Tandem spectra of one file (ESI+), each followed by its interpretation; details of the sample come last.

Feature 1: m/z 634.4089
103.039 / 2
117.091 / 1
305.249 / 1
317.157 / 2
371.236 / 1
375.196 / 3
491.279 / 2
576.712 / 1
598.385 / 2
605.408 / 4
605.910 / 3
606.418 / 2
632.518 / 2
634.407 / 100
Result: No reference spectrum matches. No confident formula. Mass differences fit 2 H2O to 598.385. By mass alone: 103.039 C4H7O3+. Retention 7.9 min.

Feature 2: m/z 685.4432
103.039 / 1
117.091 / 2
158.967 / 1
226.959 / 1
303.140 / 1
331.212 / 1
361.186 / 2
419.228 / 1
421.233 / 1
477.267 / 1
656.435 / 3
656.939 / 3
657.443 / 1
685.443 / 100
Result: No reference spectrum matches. No confident formula. By mass alone: 103.039 C4H7O3+. Retention 8.1 min.

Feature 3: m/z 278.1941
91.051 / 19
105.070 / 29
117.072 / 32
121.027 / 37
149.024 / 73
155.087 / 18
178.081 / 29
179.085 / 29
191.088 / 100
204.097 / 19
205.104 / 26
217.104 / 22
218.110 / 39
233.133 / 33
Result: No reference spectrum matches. No confident formula. By mass alone: 105.070 C8H9+. Retention 8.6 min.

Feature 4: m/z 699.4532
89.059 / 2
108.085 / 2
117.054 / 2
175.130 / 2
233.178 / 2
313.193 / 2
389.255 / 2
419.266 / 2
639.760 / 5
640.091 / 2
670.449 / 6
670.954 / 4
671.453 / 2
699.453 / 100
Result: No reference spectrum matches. No confident formula. By mass alone: 117.054 C5H9O3+, 89.059 C4H9O2+. Commonly read as 89.059 (polyethylene glycol unit), though other structures fit. Retention 8.6 min.

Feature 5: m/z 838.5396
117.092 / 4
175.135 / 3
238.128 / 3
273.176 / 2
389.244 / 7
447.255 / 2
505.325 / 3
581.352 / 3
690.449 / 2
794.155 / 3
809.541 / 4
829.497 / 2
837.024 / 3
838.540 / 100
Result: A weak lead: PE 44:11, C49H76NO8P, [M+H]+. Confidence 0.56. Retention 8.6 min.
Annotated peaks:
838.540 precursor
389.244 C20H38O5P+
117.092 C6H13O2+

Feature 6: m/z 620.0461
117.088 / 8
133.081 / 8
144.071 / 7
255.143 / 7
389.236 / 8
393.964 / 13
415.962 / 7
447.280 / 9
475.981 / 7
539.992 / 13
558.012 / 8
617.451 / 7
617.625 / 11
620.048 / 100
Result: Best ion formula, uncertain: C25H19BrN9O4S+. Retention 8.9 min.

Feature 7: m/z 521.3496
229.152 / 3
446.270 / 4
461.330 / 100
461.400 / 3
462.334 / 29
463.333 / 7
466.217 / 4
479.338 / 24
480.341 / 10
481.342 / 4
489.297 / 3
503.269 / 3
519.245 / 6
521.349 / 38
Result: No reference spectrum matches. No confident formula. Mass differences fit C2H2O to 479.338, C2H4O2 to 461.330. Retention 9.0 min.

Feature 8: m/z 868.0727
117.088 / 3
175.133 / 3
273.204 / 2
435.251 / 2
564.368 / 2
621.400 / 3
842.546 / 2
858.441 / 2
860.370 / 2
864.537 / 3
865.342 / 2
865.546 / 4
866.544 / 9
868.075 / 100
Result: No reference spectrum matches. No confident formula. Retention 9.1 min.

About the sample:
Source: Mus musculus
Mass spectrometer: maXis
Study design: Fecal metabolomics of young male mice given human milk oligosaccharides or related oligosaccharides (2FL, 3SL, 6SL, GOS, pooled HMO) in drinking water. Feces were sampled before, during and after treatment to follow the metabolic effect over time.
Sample metadata: method: C18 reverse phase, positive ESI LC-MS/MS; material: feces; treatment stage: Post-treatment; time: day after treatment: d13; treatment: pHMO in drinking water
Keywords: Metabolomics
